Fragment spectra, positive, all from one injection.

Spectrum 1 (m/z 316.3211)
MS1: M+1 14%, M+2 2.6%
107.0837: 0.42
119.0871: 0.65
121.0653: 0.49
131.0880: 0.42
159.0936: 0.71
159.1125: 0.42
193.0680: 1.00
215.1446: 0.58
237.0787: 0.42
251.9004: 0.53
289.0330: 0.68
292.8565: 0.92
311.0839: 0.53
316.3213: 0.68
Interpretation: Best ion formula, uncertain: C19H42NO2+. A better scan would help confirm this. Some main peaks are unassigned, so the spectrum may be mixed. Retention 463 s. Energy setting: 15.

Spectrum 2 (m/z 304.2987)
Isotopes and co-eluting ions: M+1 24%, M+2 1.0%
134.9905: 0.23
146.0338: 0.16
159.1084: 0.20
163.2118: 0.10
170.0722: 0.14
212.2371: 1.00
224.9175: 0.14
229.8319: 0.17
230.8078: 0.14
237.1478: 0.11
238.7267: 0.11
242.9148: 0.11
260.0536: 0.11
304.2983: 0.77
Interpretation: [M]+ of C21H38N; a weak lead is Benzododecinium, CCCCCCCCCCCC[N+](C)(C)Cc1ccccc1 or something close to it. Retention 474 s. Energy setting: 15.

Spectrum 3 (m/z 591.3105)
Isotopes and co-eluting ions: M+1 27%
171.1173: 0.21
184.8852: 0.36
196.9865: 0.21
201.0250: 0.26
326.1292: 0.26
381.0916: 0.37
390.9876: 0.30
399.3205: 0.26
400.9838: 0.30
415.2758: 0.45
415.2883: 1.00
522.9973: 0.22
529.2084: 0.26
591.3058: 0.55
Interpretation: The ion is C30H48NaO10+. A better scan would help confirm this. Retention 440 s. Energy setting: 15.

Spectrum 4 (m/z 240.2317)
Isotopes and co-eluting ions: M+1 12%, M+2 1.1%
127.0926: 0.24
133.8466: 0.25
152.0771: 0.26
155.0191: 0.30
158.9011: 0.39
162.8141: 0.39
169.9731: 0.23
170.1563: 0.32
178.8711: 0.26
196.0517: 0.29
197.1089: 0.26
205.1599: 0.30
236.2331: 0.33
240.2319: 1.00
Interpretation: The ion is C15H30NO+. A better scan would help confirm this. Some main peaks are unassigned, so the spectrum may be mixed. Retention 443 s. Energy setting: 15.

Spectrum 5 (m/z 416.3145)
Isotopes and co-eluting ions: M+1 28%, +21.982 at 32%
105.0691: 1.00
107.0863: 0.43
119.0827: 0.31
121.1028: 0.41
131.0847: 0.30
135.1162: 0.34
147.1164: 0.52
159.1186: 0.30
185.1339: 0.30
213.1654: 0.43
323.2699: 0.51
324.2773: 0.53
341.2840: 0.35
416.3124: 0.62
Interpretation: Best ion formula, uncertain: C26H42NO3+. Retention 451 s. Energy setting: 15.
Peak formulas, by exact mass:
416.3124 C26H42NO3+ (precursor)
341.2840 C24H37O+ loss of C2H5NO2
213.1654 C16H21+
185.1339 C14H17+
147.1164 C11H15+
135.1162 C10H15+
131.0847 C10H11+
107.0863 C8H11+
105.0691 C8H9+

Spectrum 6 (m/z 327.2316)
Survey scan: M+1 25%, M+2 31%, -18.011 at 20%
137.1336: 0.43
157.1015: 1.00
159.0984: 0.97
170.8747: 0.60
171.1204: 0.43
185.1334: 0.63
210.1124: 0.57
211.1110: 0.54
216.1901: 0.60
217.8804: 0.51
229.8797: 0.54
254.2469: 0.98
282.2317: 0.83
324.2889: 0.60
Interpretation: Best ion formula, uncertain: C22H31O2+. Some main peaks are unassigned, so the spectrum may be mixed. Retention 468 s. Energy setting: 15.

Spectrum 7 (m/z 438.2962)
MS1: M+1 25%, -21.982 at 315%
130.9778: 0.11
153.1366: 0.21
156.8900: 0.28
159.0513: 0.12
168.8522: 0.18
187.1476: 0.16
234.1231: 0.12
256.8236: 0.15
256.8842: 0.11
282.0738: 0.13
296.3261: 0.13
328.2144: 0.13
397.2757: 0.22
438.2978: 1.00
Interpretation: Best ion formula, uncertain: C26H41NNaO3+. This ion alone may not settle the call. Some main peaks are unassigned, so the spectrum may be mixed. Retention 451 s. Energy setting: 15.

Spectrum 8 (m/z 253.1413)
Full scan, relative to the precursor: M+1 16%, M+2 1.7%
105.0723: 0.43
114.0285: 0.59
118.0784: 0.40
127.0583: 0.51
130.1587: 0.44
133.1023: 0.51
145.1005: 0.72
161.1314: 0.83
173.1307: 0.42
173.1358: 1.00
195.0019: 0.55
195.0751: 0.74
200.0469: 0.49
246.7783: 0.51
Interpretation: No confident formula. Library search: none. Retention 483 s. Energy setting: 15.

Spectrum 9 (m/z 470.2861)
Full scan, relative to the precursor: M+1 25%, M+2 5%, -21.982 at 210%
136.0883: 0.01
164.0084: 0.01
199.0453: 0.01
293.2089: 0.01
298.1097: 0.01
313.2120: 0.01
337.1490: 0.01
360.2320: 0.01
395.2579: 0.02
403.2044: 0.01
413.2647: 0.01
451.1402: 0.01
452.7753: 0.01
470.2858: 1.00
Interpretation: Likely formula C26H41NO5 ([M+Na]+, ion C26H41NNaO5+). A better scan would help confirm this. Retention 435 s. Energy setting: 15.
Peak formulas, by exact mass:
470.2858 C26H41NNaO5+ (precursor)
413.2647 C24H38NaO4+ loss of C2H3NO
313.2120 C19H30NaO2+
Candidates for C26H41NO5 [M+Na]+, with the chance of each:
CC(CCC(=O)NCC(=O)O)C1CCC2C3CCC4CC(=O)CCC4(C)C3CC(O)C12C (in silico) 10%
7-oxo-glycolithocholate, CC(CCC(=O)NCC(=O)O)C1CCC2C3C(=O)CC4CC(O)CCC4(C)C3CCC12C 3%
other 87%

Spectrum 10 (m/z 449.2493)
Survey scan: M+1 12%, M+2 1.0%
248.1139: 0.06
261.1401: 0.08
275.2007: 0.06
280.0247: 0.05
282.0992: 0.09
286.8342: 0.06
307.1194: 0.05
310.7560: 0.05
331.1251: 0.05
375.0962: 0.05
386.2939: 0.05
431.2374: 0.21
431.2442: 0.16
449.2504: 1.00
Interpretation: Losses from the precursor: H2O to 431.2374. No confident formula. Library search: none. Retention 456 s. Energy setting: 15.

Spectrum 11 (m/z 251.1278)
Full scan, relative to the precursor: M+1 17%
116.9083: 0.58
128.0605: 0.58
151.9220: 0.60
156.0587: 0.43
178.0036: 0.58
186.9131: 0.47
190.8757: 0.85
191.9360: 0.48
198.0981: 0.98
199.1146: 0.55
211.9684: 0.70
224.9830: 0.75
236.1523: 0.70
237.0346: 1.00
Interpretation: Best ion formula, uncertain: C14H19O4+. A better scan would help confirm this. Some main peaks are unassigned, so the spectrum may be mixed. Retention 461 s. Energy setting: 15.

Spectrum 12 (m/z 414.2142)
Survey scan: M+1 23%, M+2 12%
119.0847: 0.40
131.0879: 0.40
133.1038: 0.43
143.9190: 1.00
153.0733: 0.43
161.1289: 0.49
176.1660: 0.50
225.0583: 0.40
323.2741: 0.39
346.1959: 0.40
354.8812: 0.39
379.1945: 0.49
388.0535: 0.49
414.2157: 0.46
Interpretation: Best ion formula, uncertain: C21H33KN3O3+. This ion alone may not settle the call. Some main peaks are unassigned, so the spectrum may be mixed. Retention 463 s. Energy setting: 15.

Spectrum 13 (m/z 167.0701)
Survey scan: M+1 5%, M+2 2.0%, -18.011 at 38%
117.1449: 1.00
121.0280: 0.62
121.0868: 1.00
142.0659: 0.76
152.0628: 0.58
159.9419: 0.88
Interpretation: The ion is C9H11O3+. A better scan would help confirm this. Some main peaks are unassigned, so the spectrum may be mixed. Retention 479 s. Energy setting: 15.

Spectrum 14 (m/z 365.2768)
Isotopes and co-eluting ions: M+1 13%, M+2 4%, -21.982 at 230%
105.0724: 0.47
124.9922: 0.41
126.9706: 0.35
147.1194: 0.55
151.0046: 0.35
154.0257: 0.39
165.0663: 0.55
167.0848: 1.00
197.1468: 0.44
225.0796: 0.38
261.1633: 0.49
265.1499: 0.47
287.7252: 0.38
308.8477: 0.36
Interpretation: Best ion formula, uncertain: C19H38N2NaO3+. This ion alone may not settle the call. Some main peaks are unassigned, so the spectrum may be mixed. Retention 444 s. Energy setting: 15.

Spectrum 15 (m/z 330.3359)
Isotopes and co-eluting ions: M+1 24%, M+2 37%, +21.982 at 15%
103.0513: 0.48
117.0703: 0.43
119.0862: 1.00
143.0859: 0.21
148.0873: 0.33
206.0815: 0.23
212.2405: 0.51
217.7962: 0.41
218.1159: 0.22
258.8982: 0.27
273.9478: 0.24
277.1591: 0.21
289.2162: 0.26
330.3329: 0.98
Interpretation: By mass alone: 119.0862 C9H11+, 117.0703 C9H9+. No confident formula. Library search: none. Retention 488 s. Energy setting: 15.

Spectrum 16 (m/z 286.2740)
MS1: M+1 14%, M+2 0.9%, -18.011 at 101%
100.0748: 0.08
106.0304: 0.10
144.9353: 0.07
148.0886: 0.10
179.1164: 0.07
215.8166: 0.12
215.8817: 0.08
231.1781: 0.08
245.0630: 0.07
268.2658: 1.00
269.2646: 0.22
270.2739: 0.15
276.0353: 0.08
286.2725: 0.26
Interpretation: Best ion formula, uncertain: C17H36NO2+. Retention 454 s. Energy setting: 15.
Peak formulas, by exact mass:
286.2725 C17H36NO2+ (precursor)
268.2658 C17H34NO+ loss of H2O
100.0748 C5H10NO+

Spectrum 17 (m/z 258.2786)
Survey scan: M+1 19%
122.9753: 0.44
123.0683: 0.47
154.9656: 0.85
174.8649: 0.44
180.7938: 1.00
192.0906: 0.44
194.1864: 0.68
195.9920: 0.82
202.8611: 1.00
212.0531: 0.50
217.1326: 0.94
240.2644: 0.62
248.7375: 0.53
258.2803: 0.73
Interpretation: Best ion formula, uncertain: C16H36NO+. A better scan would help confirm this. Some main peaks are unassigned, so the spectrum may be mixed. Retention 475 s. Energy setting: 15.

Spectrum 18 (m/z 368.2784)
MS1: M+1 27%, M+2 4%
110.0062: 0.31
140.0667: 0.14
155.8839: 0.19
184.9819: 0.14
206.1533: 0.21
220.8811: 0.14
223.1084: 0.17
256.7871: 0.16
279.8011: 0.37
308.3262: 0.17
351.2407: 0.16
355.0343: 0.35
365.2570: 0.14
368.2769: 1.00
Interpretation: Best ion formula, uncertain: C21H38NO4+. A better scan would help confirm this. Some main peaks are unassigned, so the spectrum may be mixed. Retention 446 s. Energy setting: 15.

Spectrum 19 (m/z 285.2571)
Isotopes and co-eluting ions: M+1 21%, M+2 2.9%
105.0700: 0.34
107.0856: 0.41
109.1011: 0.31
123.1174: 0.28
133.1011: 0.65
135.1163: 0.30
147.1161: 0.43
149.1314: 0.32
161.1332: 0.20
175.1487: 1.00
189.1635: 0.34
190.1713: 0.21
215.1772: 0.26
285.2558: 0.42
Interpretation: Best ion formula, uncertain: C21H33+. Retention 431 s. Energy setting: 15.
Peak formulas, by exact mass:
285.2558 C21H33+ (precursor)
189.1635 C14H21+ loss of C7H12
175.1487 C13H19+
161.1332 C12H17+
149.1314 C11H17+
147.1161 C11H15+
135.1163 C10H15+
133.1011 C10H13+
123.1174 C9H15+
109.1011 C8H13+
107.0856 C8H11+
105.0700 C8H9+

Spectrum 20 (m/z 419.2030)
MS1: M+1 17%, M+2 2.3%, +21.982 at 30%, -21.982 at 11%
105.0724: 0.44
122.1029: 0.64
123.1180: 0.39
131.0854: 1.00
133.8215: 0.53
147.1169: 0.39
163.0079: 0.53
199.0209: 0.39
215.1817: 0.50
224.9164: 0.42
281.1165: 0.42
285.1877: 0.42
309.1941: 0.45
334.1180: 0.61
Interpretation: By mass alone: 147.1169 C11H15+, 131.0854 C10H11+, 123.1180 C9H15+. No confident formula. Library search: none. Retention 447 s. Energy setting: 15.

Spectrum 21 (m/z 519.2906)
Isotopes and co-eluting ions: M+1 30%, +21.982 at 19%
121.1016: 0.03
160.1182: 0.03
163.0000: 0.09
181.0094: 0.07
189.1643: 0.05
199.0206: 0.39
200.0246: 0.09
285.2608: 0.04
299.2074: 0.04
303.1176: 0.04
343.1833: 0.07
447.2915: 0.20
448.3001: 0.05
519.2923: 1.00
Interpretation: Best ion formula, uncertain: C27H44NaO8+. A better scan would help confirm this. Retention 431 s. Energy setting: 15.
Peak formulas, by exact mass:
519.2923 C27H44NaO8+ (precursor)
199.0206 C6H8NaO6+
189.1643 C14H21+
181.0094 C6H6NaO5+
163.0000 C6H4NaO4+
121.1016 C9H13+
Candidates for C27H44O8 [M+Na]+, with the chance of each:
Pregnanediol glucuronide, CC(O)C1CCC2C3CCC4CC(OC5OC(C(=O)O)C(O)C(O)C5O)CCC4(C)C3CCC12C 7%
CCC1CCC2C3CCC4CC(O)(OC5OC(C(=O)O)C(O)C(O)C5O)CCC4(C)C3CCC12C 3%
CC1CC2CC(OC3OC(C(=O)O)C(O)C(O)C3O)CCC2(C)C2CCC3(C)C(CCC3(C)O)C12 3%
other 87%

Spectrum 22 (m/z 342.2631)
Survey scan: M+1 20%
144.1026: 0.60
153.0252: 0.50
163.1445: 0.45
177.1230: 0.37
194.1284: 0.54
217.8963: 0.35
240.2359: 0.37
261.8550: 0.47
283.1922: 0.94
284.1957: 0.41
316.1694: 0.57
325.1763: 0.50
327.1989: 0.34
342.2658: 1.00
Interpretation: Best ion formula, uncertain: C19H36NO4+. A better scan would help confirm this. Some main peaks are unassigned, so the spectrum may be mixed. Retention 435 s. Energy setting: 15.

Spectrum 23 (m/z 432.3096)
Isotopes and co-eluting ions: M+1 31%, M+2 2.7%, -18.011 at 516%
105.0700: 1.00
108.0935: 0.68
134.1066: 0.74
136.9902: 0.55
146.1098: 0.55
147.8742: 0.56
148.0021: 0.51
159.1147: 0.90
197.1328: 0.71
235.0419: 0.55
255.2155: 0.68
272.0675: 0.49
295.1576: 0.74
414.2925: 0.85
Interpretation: Best ion formula, uncertain: C26H42NO4+. Some main peaks are unassigned, so the spectrum may be mixed. Retention 433 s. Energy setting: 15.

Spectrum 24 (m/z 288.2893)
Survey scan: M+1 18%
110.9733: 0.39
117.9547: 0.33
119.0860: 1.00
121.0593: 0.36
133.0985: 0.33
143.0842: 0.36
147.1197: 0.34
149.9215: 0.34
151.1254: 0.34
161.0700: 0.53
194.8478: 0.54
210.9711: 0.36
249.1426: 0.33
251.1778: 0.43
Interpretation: Best ion formula, uncertain: C17H38NO2+. A better scan would help confirm this. Some main peaks are unassigned, so the spectrum may be mixed. Retention 440 s. Energy setting: 15.

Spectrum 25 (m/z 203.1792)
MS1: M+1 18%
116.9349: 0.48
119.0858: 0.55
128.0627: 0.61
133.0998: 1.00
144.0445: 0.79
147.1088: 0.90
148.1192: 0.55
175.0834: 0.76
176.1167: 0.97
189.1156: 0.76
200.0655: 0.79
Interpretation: Best ion formula, uncertain: C15H23+. Some main peaks are unassigned, so the spectrum may be mixed. Retention 449 s. Energy setting: 15.

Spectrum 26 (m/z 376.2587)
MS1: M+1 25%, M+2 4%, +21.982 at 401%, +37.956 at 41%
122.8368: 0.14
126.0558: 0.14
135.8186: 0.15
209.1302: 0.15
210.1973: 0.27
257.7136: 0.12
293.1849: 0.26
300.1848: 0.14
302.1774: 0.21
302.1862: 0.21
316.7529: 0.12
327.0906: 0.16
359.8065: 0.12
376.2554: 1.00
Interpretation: Candidate ion formulas, none certain: C21H34N3O3+ (50% of fragment height). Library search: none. Retention 462 s. Energy setting: 15.

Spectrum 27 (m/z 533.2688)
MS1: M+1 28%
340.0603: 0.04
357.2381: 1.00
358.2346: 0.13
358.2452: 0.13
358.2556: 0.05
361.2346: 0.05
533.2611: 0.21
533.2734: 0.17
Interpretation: Likely formula C27H42O9 ([M+Na]+, ion C27H42NaO9+). A better scan would help confirm this. Retention 428 s. Energy setting: 15.
Peak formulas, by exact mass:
533.2734 C27H42NaO9+ (precursor)
357.2381 C21H34NaO3+
Candidates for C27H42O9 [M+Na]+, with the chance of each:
17alpha-hydroxypregnanolone glucuronide, CC(=O)C1(O)CCC2C3CCC4CC(OC5OC(C(=O)O)C(O)C(O)C5O)CCC4(C)C3CCC21C 6%
CC12CCC(O)CC1CCC1C2CCC2(C)C(C(=O)COC3OC(C(=O)O)C(O)C(O)C3O)CCC12 5%
other 89%

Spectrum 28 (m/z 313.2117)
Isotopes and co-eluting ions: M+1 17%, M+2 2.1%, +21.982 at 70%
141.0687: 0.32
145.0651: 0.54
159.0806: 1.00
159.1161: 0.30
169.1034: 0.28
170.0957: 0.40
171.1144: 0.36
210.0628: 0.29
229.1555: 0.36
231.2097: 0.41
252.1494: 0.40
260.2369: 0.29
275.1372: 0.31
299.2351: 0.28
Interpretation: Best ion formula, uncertain: C19H30NaO2+. Possibly formed in the source. Retention 427 s. Energy setting: 15.
Peak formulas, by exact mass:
229.1555 C14H22NaO+ loss of C5H8O
159.1161 C12H15+
159.0806 C11H11O+
145.0651 C10H9O+

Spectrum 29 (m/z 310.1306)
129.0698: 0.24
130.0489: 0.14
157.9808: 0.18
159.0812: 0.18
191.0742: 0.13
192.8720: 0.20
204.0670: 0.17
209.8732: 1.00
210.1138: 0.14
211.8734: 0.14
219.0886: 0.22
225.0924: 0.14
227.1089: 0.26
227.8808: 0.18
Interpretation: By mass alone: 129.0698 C10H9+. No confident formula. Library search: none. The spectrum may be mixed. Retention 427 s. Energy setting: 15.

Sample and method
Acquired on: Waters SYNAPT G2-S
